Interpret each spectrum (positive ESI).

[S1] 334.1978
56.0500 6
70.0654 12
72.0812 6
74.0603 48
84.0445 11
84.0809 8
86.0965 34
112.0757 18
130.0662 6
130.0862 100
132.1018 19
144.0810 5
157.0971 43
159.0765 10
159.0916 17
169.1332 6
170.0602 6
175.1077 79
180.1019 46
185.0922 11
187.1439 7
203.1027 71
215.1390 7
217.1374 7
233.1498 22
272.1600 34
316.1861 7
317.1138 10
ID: [M+H]+ of C14H27N3O6; a weak lead is Thr-Thr-Leu, CC(C)CC(NC(=O)C(NC(=O)C(N)C(C)O)C(C)O)C(=O)O or something close to it. Likely class: Polypeptides. Observed at 71 s.
Annotated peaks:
316.1861 C14H26N3O5+ (loss of H2O)
272.1600 C12H22N3O4+ (loss of C2H6O2)
233.1498 C10H21N2O4+
215.1390 C10H19N2O3+
203.1027 C8H15N2O4+
187.1439 C9H19N2O2+
185.0922 C8H13N2O3+
180.1019 C10H14NO2+
175.1077 C7H15N2O3+
170.0602 C11H8NO+
169.1332 C9H17N2O+
159.0916 C10H11N2+
159.0765 C6H11N2O3+
157.0971 C7H13N2O2+
144.0810 C10H10N+
132.1018 C6H14NO2+
130.0862 C6H12NO2+
130.0662 C9H8N+
112.0757 C6H10NO+
86.0965 C5H12N+
84.0809 C5H10N+
84.0445 C4H6NO+
74.0603 C3H8NO+
72.0812 C4H10N+
70.0654 C4H8N+
56.0500 C3H6N+
Structure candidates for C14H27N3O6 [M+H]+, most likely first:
Thr-Thr-Leu, CC(C)CC(NC(=O)C(NC(=O)C(N)C(C)O)C(C)O)C(=O)O 0.15
Thr-Thr-Ile, CCC(C)C(NC(=O)C(NC(=O)C(N)C(C)O)C(C)O)C(=O)O 0.11
not listed 0.74

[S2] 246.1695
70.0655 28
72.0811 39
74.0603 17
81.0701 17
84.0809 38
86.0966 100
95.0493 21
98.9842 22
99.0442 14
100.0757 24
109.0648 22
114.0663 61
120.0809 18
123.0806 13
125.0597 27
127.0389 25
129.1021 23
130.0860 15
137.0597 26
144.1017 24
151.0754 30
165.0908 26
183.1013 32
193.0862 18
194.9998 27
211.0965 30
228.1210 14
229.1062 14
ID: Best ion formula, uncertain: C12H24NO4+. Observed at 75 s.
Annotated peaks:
183.1013 C10H15O3+ (loss of C2H9NO)
165.0908 C10H13O2+ (loss of C2H11NO2)
151.0754 C9H11O2+ (loss of C3H13NO2)
144.1017 C7H14NO2+
130.0860 C6H12NO2+
127.0389 C6H7O3+
125.0597 C7H9O2+
123.0806 C8H11O+
120.0809 C8H10N+
109.0648 C7H9O+
100.0757 C5H10NO+
99.0442 C5H7O2+
95.0493 C6H7O+
86.0966 C5H12N+
84.0809 C5H10N+
81.0701 C6H9+
74.0603 C3H8NO+
72.0811 C4H10N+
70.0655 C4H8N+

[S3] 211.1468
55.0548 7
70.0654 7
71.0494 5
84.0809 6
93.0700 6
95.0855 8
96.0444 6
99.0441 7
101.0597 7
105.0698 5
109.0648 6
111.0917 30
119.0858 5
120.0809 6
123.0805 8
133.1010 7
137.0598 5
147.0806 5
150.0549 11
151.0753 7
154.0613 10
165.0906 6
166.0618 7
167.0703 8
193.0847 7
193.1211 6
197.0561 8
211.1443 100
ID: Fragments with one fitting formula: 119.0858 C9H11+, 105.0698 C8H9+, 95.0855 C7H11+, 93.0700 C7H9+, 55.0548 C4H7+. No formula scored well. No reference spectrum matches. Observed at 72 s.

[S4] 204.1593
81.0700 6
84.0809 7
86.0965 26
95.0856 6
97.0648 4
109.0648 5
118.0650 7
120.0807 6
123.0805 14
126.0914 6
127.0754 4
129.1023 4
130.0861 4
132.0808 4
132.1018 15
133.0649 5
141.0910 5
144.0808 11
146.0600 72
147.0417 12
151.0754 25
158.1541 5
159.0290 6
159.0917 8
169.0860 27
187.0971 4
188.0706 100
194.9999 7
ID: Composition C10H22NO3+; not identified further. A better scan would help confirm this. Much of the strong signal is not assigned to this ion. Observed at 73 s.

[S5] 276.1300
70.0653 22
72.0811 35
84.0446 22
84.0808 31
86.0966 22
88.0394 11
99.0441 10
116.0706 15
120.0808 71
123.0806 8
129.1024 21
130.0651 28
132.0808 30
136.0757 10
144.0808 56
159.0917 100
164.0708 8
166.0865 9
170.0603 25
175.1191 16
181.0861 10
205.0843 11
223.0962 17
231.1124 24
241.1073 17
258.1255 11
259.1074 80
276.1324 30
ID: Fragments with one fitting formula: 132.0808 C9H10N+, 120.0808 C8H10N+, 116.0706 C5H10NO2+, 88.0394 C3H6NO2+, 84.0808 C5H10N+, 72.0811 C4H10N+, 70.0653 C4H8N+. Possible markers: 120.0808 (phenylalanine immonium), 84.0808 (lysine or pipecolate immonium), 70.0653 (proline immonium). No formula scored well. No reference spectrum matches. Observed at 73 s.

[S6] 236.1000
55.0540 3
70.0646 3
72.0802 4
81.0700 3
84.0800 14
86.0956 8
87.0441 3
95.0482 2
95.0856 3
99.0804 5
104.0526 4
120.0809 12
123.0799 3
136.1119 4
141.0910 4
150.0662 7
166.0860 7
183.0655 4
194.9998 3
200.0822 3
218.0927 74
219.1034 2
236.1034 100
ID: Fragments with one fitting formula: 86.0956 C5H12N+, 84.0800 C5H10N+. Possible markers: 84.0800 (lysine or pipecolate immonium). No formula scored well. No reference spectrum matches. Observed at 73 s.

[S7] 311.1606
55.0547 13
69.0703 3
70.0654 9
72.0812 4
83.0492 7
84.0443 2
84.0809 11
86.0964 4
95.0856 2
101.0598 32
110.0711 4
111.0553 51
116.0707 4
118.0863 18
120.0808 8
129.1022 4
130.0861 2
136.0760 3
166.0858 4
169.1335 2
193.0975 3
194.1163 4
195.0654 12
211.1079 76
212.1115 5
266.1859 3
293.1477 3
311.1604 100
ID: Best ion formula, uncertain: C15H23N2O5+. A better scan would help confirm this. Observed at 72 s.
Annotated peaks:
311.1604 C15H23N2O5+ precursor
211.1079 C10H15N2O3+
195.0654 C10H11O4+
193.0975 C10H13N2O2+
166.0858 C9H12NO2+
129.1022 C6H13N2O+
120.0808 C8H10N+
118.0863 C5H12NO2+
116.0707 C5H10NO2+
111.0553 C5H7N2O+
101.0598 C5H9O2+
86.0964 C5H12N+
84.0809 C5H10N+
83.0492 C5H7O+
72.0812 C4H10N+
70.0654 C4H8N+
55.0547 C4H7+

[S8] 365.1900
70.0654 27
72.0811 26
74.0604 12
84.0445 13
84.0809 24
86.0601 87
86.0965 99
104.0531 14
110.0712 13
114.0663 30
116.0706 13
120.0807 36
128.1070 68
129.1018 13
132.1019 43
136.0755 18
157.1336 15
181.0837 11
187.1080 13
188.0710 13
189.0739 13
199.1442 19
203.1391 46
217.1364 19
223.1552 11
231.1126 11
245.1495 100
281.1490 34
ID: Likely formula C15H28N2O8 ([M+H]+, ion C15H29N2O8+). A better scan would help confirm this. Observed at 70 s.
Annotated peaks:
281.1490 C14H21N2O4+ (loss of CH8O4)
245.1495 C11H21N2O4+
231.1126 C13H15N2O2+
223.1552 C10H23O5+
203.1391 C9H19N2O3+
199.1442 C10H19N2O2+
188.0710 C11H10NO2+
187.1080 C8H15N2O3+
157.1336 C8H17N2O+
136.0755 C8H10NO+
132.1019 C6H14NO2+
129.1018 C6H13N2O+
128.1070 C7H14NO+
120.0807 C8H10N+
116.0706 C5H10NO2+
86.0965 C5H12N+
86.0601 C4H8NO+
84.0809 C5H10N+
84.0445 C4H6NO+
74.0604 C3H8NO+
72.0811 C4H10N+
70.0654 C4H8N+

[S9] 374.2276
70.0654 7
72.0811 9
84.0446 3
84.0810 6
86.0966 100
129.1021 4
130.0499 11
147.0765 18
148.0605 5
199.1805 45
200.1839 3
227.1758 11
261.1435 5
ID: [M+H]+ of C17H31N3O6; a weak lead is Ile-Ile-Glu, CCC(C)C(N)C(=O)NC(C(=O)NC(CCC(=O)O)C(=O)O)C(C)CC or something close to it. Observed at 74 s.
Annotated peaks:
261.1435 C11H21N2O5+
227.1758 C12H23N2O2+
199.1805 C11H23N2O+
148.0605 C5H10NO4+
147.0765 C5H11N2O3+
130.0499 C5H8NO3+
129.1021 C6H13N2O+
86.0966 C5H12N+
84.0810 C5H10N+
72.0811 C4H10N+
70.0654 C4H8N+
Structure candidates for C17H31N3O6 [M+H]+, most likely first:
Ile-Ile-Glu, CCC(C)C(N)C(=O)NC(C(=O)NC(CCC(=O)O)C(=O)O)C(C)CC 0.16
Leu-Leu-Glu, CC(C)CC(N)C(=O)NC(CC(C)C)C(=O)NC(CCC(=O)O)C(=O)O 0.10
Ile-Leu-Glu, CCC(C)C(N)C(=O)NC(CC(C)C)C(=O)NC(CCC(=O)O)C(=O)O 0.07
Leu-Ile-Glu, CCC(C)C(NC(=O)C(N)CC(C)C)C(=O)NC(CCC(=O)O)C(=O)O 0.05
not listed 0.62

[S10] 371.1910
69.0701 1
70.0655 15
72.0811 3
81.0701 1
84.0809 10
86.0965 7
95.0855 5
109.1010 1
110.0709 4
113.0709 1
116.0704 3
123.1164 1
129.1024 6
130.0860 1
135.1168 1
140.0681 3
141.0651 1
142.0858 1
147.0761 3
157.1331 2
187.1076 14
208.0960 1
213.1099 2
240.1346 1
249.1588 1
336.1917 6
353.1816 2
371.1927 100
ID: Best ion formula, uncertain: C16H27N4O6+. This spectrum alone may not be enough to confirm it. Observed at 75 s.
Annotated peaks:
371.1927 C16H27N4O6+ precursor
353.1816 C16H25N4O5+ (loss of H2O)
249.1588 C14H21N2O2+
240.1346 C11H18N3O3+
213.1099 C9H15N3O3+•
208.0960 C11H14NO3+
187.1076 C8H15N2O3+
157.1331 C8H17N2O+
147.0761 C5H11N2O3+
142.0858 C7H12NO2+
141.0651 C6H9N2O2+
130.0860 C6H12NO2+
129.1024 C6H13N2O+
123.1164 C9H15+
116.0704 C5H10NO2+
113.0709 C5H9N2O+
110.0709 C5H8N3+
109.1010 C8H13+
95.0855 C7H11+
86.0965 C5H12N+
84.0809 C5H10N+
81.0701 C6H9+
72.0811 C4H10N+
70.0655 C4H8N+
69.0701 C5H9+

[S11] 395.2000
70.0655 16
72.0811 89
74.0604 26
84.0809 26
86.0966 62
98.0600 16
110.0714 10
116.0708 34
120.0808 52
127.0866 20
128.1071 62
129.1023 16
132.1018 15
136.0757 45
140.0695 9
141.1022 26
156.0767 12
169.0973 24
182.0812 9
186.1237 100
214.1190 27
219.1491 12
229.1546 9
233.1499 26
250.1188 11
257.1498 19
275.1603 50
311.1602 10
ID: Fragments with one fitting formula: 120.0808 C8H10N+, 116.0708 C5H10NO2+, 86.0966 C5H12N+, 84.0809 C5H10N+, 74.0604 C3H8NO+, 72.0811 C4H10N+, 70.0655 C4H8N+. Possible markers: 120.0808 (phenylalanine immonium), 86.0966 (leucine or isoleucine immonium), 84.0809 (lysine or pipecolate immonium). No formula scored well. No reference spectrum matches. Observed at 74 s.

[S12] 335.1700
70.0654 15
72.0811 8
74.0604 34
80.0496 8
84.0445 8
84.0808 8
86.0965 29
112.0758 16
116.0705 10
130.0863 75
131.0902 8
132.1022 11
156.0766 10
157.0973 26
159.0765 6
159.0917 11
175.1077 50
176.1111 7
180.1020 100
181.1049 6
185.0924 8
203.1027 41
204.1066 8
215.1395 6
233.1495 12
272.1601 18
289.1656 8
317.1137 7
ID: Likely formula C16H22N4O4 ([M+H]+, ion C16H23N4O4+). A better scan would help confirm this. Observed at 70 s.
Annotated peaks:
289.1656 C15H21N4O2+ (loss of CH2O2)
215.1395 C10H19N2O3+
203.1027 C8H15N2O4+
185.0924 C8H13N2O3+
180.1020 C10H14NO2+
175.1077 C7H15N2O3+
159.0917 C10H11N2+
159.0765 C6H11N2O3+
157.0973 C7H13N2O2+
156.0766 C6H10N3O2+
132.1022 C6H14NO2+
130.0863 C6H12NO2+
116.0705 C5H10NO2+
112.0758 C6H10NO+
86.0965 C5H12N+
84.0808 C5H10N+
84.0445 C4H6NO+
80.0496 C5H6N+
74.0604 C3H8NO+
72.0811 C4H10N+
70.0654 C4H8N+

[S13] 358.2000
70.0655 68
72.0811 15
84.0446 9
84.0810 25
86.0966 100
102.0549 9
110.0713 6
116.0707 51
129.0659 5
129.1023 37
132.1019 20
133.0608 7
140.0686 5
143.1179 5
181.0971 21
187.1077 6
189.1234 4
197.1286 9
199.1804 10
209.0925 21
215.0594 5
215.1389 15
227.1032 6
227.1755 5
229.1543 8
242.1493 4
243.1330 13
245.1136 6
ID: Fragments with one fitting formula: 116.0707 C5H10NO2+, 102.0549 C4H8NO2+, 86.0966 C5H12N+, 84.0810 C5H10N+, 84.0446 C4H6NO+, 72.0811 C4H10N+, 70.0655 C4H8N+. Possible markers: 86.0966 (leucine or isoleucine immonium), 84.0810 (lysine or pipecolate immonium), 70.0655 (proline immonium). No formula scored well. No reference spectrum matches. Observed at 70 s.

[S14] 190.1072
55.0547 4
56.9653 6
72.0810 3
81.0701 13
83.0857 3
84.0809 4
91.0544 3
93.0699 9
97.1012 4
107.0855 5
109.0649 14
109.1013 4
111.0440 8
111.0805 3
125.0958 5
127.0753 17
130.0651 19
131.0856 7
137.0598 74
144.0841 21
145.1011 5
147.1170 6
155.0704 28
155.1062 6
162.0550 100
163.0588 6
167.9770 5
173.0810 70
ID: Likely formula C8H12O4 ([M+NH4]+, ion C8H16NO4+). A better scan would help confirm this. Observed at 74 s.
Annotated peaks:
173.0810 C8H13O4+ (loss of NH3)
155.0704 C8H11O3+ (loss of H2O + NH3)
137.0598 C8H9O2+ (loss of 2 H2O + NH3)
127.0753 C7H11O2+ (loss of CH5NO2)
111.0440 C6H7O2+ (loss of C2H9NO2)
109.0649 C7H9O+ (loss of CH7NO3)
97.1012 C7H13+ (loss of CH3NO4)
93.0699 C7H9+ (loss of CH7NO4)
81.0701 C6H9+

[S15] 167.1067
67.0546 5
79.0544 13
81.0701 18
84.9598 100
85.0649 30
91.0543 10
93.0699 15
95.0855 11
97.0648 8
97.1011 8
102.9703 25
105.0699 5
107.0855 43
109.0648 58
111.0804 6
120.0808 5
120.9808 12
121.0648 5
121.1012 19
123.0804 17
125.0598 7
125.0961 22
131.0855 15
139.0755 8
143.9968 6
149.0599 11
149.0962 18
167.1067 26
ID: Likely formula C10H14O2 ([M+H]+, ion C10H15O2+). Observed at 72 s.
Annotated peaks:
167.1067 C10H15O2+ precursor
149.0962 C10H13O+ (loss of H2O)
139.0755 C8H11O2+ (loss of C2H4)
131.0855 C10H11+ (loss of 2 H2O)
125.0961 C8H13O+ (loss of C2H2O)
125.0598 C7H9O2+ (loss of C3H6)
123.0804 C8H11O+ (loss of C2H4O)
121.0648 C8H9O+ (loss of C2H6O)
111.0804 C7H11O+ (loss of C3H4O)
109.0648 C7H9O+ (loss of C3H6O)
107.0855 C8H11+ (loss of C2H4O2)
105.0699 C8H9+ (loss of C2H6O2)
97.1011 C7H13+ (loss of C3H2O2)
97.0648 C6H9O+ (loss of C4H6O)
95.0855 C7H11+ (loss of C3H4O2)
93.0699 C7H9+ (loss of C3H6O2)
91.0543 C7H7+ (loss of C3H8O2)
85.0649 C5H9O+ (loss of C5H6O)
81.0701 C6H9+ (loss of C4H6O2)
79.0544 C6H7+ (loss of C4H8O2)
67.0546 C5H7+

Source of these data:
Organism or sample type: Homo sapiens
Instrument: Q Exactive
Run details: material: feces; clinical group: healthy; method: C18 positive ESI, Q Exactive; extract: ethanol-water (9:1)
Dataset: Amerindians UrbanizationGradient
Keywords: feces, urine, skin, urban
Repository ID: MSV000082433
